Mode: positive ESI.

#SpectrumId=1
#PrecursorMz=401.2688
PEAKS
151.076 = 100% (C9H11O2+)
191.107 = 39% (C12H15O2+)
205.122 = 12% (C13H17O2+)
152.079 = 11%
177.091 = 7% (C11H13O2+)
123.081 = 5% (C8H11O+)
192.110 = 4%
135.118 = 4% (C10H15+)
195.138 = 4%
149.132 = 3%
177.127 = 3%
95.087 = 3%
189.091 = 3%
203.107 = 3%
206.126 = 3%
163.112 = 2%
165.091 = 2%
217.123 = 2%
107.084 = 2%
121.102 = 2%
81.070 = 2%
93.070 = 2%
109.101 = 2%
159.116 = 2%
123.040 = 2%
147.117 = 2%
203.179 = 1%
219.138 = 1%
Annotation: [M+H]+ of C25H36O4; best candidate, uncertain: 11'-carboxy-gamma-tocotrienol, CC(=CCCC1(C)CCc2cc(O)c(C)c(C)c2O1)CCC=C(C)CCC(=O)O. (p = 0.58). tR 424 s.
Possible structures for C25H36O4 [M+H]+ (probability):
- 11'-carboxy-gamma-tocotrienol, CC(=CCCC1(C)CCc2cc(O)c(C)c(C)c2O1)CCC=C(C)CCC(=O)O 0.58
- not listed 0.42

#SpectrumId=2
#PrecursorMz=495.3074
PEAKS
155.010 = 100% (C3H8O5P+)
495.308 = 79% (C24H48O8P+ precursor)
98.985 = 49% (H4O4P+)
123.041 = 16%
173.020 = 13%
184.078 = 13%
135.117 = 11% (C10H15+)
137.058 = 10%
95.085 = 9% (C7H11+)
175.149 = 8% (C13H19+)
116.071 = 8%
307.154 = 8%
237.109 = 8%
179.066 = 7%
81.069 = 7% (C6H9+)
493.322 = 7%
165.091 = 7% (C10H13O2+)
149.096 = 7% (C10H13O+)
197.080 = 6%
251.122 = 6%
153.053 = 6%
223.095 = 6%
335.188 = 6%
121.103 = 6%
229.050 = 5%
109.102 = 5% (C8H13+)
493.287 = 5%
181.087 = 5% (C10H13O3+)
Annotation: Tentatively the lipid LPG O-18:2 (C24H47O8P, [M+H]+). (p = 0.55). tR 425 s.

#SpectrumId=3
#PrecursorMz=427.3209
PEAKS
151.075 = 100% (C9H11O2+)
191.107 = 15% (C12H15O2+)
175.112 = 14% (C12H15O+)
152.079 = 13%
149.098 = 9%
109.102 = 9% (C8H13+)
189.127 = 7% (C13H17O+)
121.100 = 6%
135.081 = 6% (C9H11O+)
123.080 = 5% (C8H11O+)
165.090 = 4%
95.086 = 4% (C7H11+)
209.077 = 4%
123.115 = 4%
123.042 = 4%
177.090 = 4%
135.115 = 4%
181.084 = 4%
205.122 = 4%
107.086 = 3%
119.086 = 3%
149.132 = 3%
237.111 = 3%
295.149 = 3%
203.178 = 3%
133.101 = 3%
176.115 = 3%
147.116 = 3%
Annotation: The ion is C28H43O3+. This scan alone may not settle the call. (p = 0.94). tR 429 s.

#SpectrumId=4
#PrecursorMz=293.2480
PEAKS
81.071 = 100% (C6H9+)
95.086 = 87% (C7H11+)
109.102 = 54% (C8H13+)
67.054 = 29% (C5H7+)
121.100 = 25%
93.071 = 25% (C7H9+)
79.055 = 23% (C6H7+)
135.117 = 23% (C10H15+)
173.131 = 20%
131.086 = 18% (C10H11+)
91.054 = 16% (C7H7+)
107.085 = 15% (C8H11+)
123.083 = 14%
149.133 = 14% (C11H17+)
159.117 = 12% (C12H15+)
147.119 = 11%
163.149 = 11% (C12H19+)
123.116 = 10%
95.050 = 10% (C6H7O+)
83.086 = 10% (C6H11+)
97.066 = 9%
235.095 = 9%
187.148 = 9%
161.135 = 9%
237.111 = 8%
82.074 = 8%
235.131 = 8%
145.100 = 7%
Annotation: Tentatively the lipid FA 18:3 methyl ester (C19H32O2, [M+H]+). (p = 0.82). tR 447 s.

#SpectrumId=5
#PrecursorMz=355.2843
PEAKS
95.086 = 100% (C7H11+)
263.238 = 63% (C18H31O+ loss of C3H8O3)
109.102 = 62% (C8H13+)
245.226 = 56% (C18H29+)
81.071 = 48% (C6H9+)
121.101 = 40% (C9H13+)
161.132 = 35% (C12H17+)
133.101 = 33% (C10H13+)
93.070 = 33% (C7H9+)
337.271 = 32%
119.085 = 29% (C9H11+)
107.085 = 29% (C8H11+)
105.070 = 28% (C8H9+)
147.117 = 27% (C11H15+)
149.131 = 27%
123.117 = 25% (C9H15+)
163.148 = 24% (C12H19+)
135.118 = 22%
137.132 = 21%
355.283 = 19% (C21H39O4+ precursor)
83.087 = 18% (C6H11+)
175.149 = 18% (C13H19+)
91.054 = 14% (C7H7+)
264.242 = 13%
209.079 = 12%
67.054 = 11% (C5H7+)
246.230 = 11%
177.163 = 10%
Annotation: Ion C21H39O4+, likely [M+H]+ of C21H38O4; structure open. (p = 0.95). tR 452 s.

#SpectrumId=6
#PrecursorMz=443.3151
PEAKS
151.075 = 100% (C9H11O2+)
191.106 = 30% (C12H15O2+)
149.096 = 19% (C10H13O+)
205.122 = 14% (C13H17O2+)
152.079 = 12%
177.092 = 7% (C11H13O2+)
123.081 = 6% (C8H11O+)
192.111 = 5%
95.086 = 5% (C7H11+)
165.090 = 5% (C10H13O2+)
109.102 = 4%
149.133 = 4%
123.117 = 3%
121.101 = 3%
237.185 = 3%
107.086 = 2%
189.090 = 2%
206.125 = 2%
135.080 = 2%
173.094 = 2%
163.112 = 2%
135.116 = 2%
81.070 = 2%
203.105 = 2%
105.070 = 2%
163.074 = 2%
425.305 = 1%
173.132 = 1%
Annotation: Tentatively CC(=CCCC1(C)CCc2c(C)c(O)cc(C)c2O1)CCC=C(C)CCCC(C)C(=O)O or a related isomer (C28H42O4, [M+H]+). (p = 0.52). tR 467 s.
Possible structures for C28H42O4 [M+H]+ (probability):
- CC(=CCCC1(C)CCc2c(C)c(O)cc(C)c2O1)CCC=C(C)CCCC(C)C(=O)O 0.08
- COc1cc(C)c2c(c1)CCC(C)(CCC=C(C)CCC=C(C)CCCC(C)C(=O)O)O2 0.08
- CC(=CCCC1(C)CCc2cc(O)c(C)c(C)c2O1)CCC=C(C)CCCC(C)C(=O)O (in silico) 0.07
- COC(=O)C(C)CCCC(C)=CCCC(C)=CCCC1(C)CCc2cc(O)cc(C)c2O1 0.04
- not listed 0.73

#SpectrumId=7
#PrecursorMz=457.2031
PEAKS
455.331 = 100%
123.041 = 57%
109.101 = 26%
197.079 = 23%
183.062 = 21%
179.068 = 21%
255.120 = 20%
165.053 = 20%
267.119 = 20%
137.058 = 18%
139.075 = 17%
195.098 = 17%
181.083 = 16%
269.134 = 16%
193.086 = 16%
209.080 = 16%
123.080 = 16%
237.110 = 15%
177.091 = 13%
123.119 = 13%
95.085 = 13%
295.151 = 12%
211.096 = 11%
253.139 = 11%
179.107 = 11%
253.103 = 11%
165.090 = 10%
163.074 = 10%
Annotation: Losses from the precursor: C6H10O5 to 295.151. By mass alone: 109.101 C8H13+, 95.085 C7H11+. tR 504 s.

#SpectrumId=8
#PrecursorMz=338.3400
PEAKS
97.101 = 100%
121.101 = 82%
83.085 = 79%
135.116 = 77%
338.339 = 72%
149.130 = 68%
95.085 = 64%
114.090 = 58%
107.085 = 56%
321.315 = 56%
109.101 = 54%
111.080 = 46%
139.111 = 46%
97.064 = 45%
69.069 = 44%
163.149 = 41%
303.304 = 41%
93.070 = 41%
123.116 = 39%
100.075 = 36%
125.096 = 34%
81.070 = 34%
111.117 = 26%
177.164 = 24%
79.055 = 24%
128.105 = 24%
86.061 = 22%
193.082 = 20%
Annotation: Losses from the precursor: NH3 to 321.315, H2O + NH3 to 303.304. By mass alone: 135.116 C10H15+, 121.101 C9H13+, 111.117 C8H15+, 109.101 C8H13+, 97.101 C7H13+, 95.085 C7H11+, 93.070 C7H9+, 83.085 C6H11+, 81.070 C6H9+, 79.055 C6H7+, 69.069 C5H9+. tR 550 s.

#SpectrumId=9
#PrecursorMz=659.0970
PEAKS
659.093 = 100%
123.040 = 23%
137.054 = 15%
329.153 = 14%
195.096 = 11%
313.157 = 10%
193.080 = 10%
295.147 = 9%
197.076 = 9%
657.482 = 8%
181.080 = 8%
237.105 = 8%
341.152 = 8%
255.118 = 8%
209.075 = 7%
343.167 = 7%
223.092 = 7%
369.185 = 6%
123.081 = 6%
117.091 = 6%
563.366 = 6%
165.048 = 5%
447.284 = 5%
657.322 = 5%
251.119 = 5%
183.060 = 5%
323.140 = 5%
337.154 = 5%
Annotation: By mass alone: 123.081 C8H11O+. tR 566 s.

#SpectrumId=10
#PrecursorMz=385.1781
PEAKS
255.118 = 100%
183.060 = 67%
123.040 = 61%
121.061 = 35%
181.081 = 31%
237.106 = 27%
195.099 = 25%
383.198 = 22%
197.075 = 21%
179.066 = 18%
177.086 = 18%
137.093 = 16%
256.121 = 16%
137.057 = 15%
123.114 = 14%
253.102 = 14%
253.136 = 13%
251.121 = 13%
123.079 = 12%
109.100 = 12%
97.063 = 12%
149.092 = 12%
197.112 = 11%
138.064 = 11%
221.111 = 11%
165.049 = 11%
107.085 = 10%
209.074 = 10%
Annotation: Losses from the precursor: C5H8O4 to 253.136. By mass alone: 149.092 C5H13N2O3+, 107.085 C8H11+. tR 583 s.

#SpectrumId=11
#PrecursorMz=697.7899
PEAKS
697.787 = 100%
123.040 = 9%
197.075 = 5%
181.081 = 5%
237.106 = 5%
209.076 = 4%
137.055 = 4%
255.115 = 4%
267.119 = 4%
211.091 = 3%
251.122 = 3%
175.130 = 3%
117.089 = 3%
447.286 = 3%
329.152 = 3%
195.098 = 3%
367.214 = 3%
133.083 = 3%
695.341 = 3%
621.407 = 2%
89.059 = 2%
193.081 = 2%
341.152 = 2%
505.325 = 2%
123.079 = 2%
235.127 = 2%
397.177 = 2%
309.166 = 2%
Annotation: By mass alone: 89.059 C4H9O2+. Possible markers: 89.059 (polyethylene glycol unit). tR 585 s.

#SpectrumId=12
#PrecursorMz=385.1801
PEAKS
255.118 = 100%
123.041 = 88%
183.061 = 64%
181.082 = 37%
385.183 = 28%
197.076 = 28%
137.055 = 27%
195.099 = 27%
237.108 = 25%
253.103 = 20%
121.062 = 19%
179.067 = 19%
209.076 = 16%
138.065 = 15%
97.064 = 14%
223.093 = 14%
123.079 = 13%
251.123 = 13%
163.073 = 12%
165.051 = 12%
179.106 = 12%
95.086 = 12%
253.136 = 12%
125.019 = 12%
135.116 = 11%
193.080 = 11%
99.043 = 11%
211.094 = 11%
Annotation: By mass alone: 95.086 C7H11+. tR 615 s.

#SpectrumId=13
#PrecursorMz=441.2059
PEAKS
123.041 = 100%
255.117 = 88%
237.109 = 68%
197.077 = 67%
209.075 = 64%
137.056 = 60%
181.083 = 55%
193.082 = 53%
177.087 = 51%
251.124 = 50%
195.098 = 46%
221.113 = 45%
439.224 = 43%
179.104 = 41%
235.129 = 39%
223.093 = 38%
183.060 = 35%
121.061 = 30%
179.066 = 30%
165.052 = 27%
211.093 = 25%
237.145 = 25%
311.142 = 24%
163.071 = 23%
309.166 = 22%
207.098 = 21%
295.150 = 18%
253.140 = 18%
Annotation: Ranked ion formulas (unconfirmed): C21H33N2O6S+ 0.18. tR 618 s.

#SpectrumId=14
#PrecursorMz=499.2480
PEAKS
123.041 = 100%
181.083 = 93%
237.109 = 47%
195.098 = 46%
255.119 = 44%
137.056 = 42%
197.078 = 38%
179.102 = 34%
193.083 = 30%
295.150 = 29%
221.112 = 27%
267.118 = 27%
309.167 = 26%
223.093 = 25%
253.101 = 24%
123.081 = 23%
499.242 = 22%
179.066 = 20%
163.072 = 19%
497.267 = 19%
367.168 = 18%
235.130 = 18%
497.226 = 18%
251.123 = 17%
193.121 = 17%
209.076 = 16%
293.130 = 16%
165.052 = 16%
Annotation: Ranked ion formulas (unconfirmed): C24H39N2O7S+ 0.11. By mass alone: 123.081 C8H11O+. tR 628 s.

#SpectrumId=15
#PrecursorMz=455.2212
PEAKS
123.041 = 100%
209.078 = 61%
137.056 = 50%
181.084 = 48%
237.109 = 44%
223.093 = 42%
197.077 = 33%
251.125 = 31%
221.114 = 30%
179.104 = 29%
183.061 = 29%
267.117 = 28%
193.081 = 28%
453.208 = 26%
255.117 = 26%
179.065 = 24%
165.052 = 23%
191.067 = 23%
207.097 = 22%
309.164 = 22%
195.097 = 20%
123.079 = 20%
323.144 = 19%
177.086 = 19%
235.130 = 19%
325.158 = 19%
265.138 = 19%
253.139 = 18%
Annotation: Losses from the precursor: C6H10O4 to 309.164. tR 635 s.

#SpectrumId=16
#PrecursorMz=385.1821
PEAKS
255.119 = 100%
123.042 = 98% (C5H8NaO2+)
183.063 = 81% (C7H12NaO4+)
181.083 = 50% (C8H14NaO3+)
121.062 = 36% (C6H10NaO+)
197.078 = 25% (C8H14NaO4+)
179.066 = 25%
223.093 = 24%
237.109 = 22% (C11H18NaO4+)
137.057 = 17% (C6H10NaO2+)
125.021 = 16% (C4H6NaO3+)
383.202 = 15%
177.089 = 14% (C9H14NaO2+)
179.104 = 14% (C9H16NaO2+)
385.184 = 14% (C17H30NaO8+ precursor)
193.083 = 13% (C9H14NaO3+)
195.101 = 13% (C9H16NaO3+)
295.154 = 13%
251.125 = 12% (C12H20NaO4+)
163.074 = 12% (C8H12NaO2+)
123.079 = 12%
253.106 = 12% (C11H18NaO5+)
235.131 = 11% (C12H20NaO3+)
256.124 = 11%
165.051 = 11%
153.051 = 10%
253.136 = 9%
383.162 = 9%
Annotation: Ion formula probably C17H30NaO8+. (p = 0.60). tR 646 s.

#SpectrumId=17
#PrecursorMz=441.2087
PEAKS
123.042 = 100% (C5H8NaO2+)
181.083 = 54% (C8H14NaO3+)
255.119 = 47%
209.077 = 43%
251.124 = 41% (C12H20NaO4+)
223.094 = 37% (C10H16NaO4+)
193.084 = 37% (C9H14NaO3+)
439.227 = 36%
237.109 = 33% (C11H18NaO4+)
137.057 = 33% (C6H10NaO2+)
183.064 = 30% (C7H12NaO4+)
295.151 = 28% (C14H24NaO5+)
179.066 = 27%
195.100 = 27% (C9H16NaO3+)
121.061 = 25%
235.128 = 24%
179.104 = 24% (C9H16NaO2+)
197.077 = 23%
165.052 = 22% (C7H10NaO3+)
311.145 = 22%
267.120 = 20% (C12H20NaO5+)
441.208 = 19% (C20H34NaO9+ precursor)
309.166 = 19%
237.146 = 17% (C12H22NaO3+)
221.114 = 17% (C11H18NaO3+)
283.116 = 16% (C12H20NaO6+)
325.159 = 15%
177.089 = 15% (C9H14NaO2+)
Annotation: Ion formula probably C20H34NaO9+. This scan alone may not settle the call. (p = 0.70). tR 651 s.

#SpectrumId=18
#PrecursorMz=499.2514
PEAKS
123.042 = 100% (C5H8NaO2+)
181.083 = 70% (C8H14NaO3+)
237.110 = 48% (C11H18NaO4+)
195.098 = 46%
137.057 = 44% (C6H10NaO2+)
209.080 = 41% (C9H14NaO4+)
255.119 = 41% (C11H20NaO5+)
193.083 = 40% (C9H14NaO3+)
197.080 = 36% (C10H13O4+)
251.126 = 33% (C12H20NaO4+)
253.107 = 30%
499.250 = 30% (C23H40NaO10+ precursor)
267.120 = 29% (C12H20NaO5+)
165.052 = 27% (C7H10NaO3+)
179.106 = 23% (C9H16NaO2+)
295.155 = 23% (C16H23O5+)
223.094 = 21% (C10H16NaO4+)
177.087 = 21%
497.233 = 20%
293.170 = 20%
235.131 = 20% (C12H20NaO3+)
293.140 = 20%
179.067 = 20%
251.087 = 18%
253.140 = 17% (C12H22NaO4+)
311.145 = 16%
207.099 = 16% (C10H16NaO3+)
237.144 = 16%
Annotation: Ion formula probably C23H40NaO10+. This scan alone may not settle the call. (p = 0.69). tR 666 s.

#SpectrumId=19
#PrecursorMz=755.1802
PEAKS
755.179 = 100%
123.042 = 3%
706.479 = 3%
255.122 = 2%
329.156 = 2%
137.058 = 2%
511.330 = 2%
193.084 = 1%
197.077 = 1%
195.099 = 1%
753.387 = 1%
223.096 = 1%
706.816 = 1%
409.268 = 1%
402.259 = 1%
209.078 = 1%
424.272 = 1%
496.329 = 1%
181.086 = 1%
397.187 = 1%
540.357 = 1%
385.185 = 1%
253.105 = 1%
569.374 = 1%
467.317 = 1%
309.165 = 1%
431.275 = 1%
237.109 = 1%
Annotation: Ion formula probably C34H36NaO18+. tR 667 s.

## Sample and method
Species: Mus musculus
Mass spectrometer: maXis
Preparation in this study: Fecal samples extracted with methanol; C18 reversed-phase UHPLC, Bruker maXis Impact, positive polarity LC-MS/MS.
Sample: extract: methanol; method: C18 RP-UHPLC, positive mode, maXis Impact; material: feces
Title: SEED Mouse Fecal
Repository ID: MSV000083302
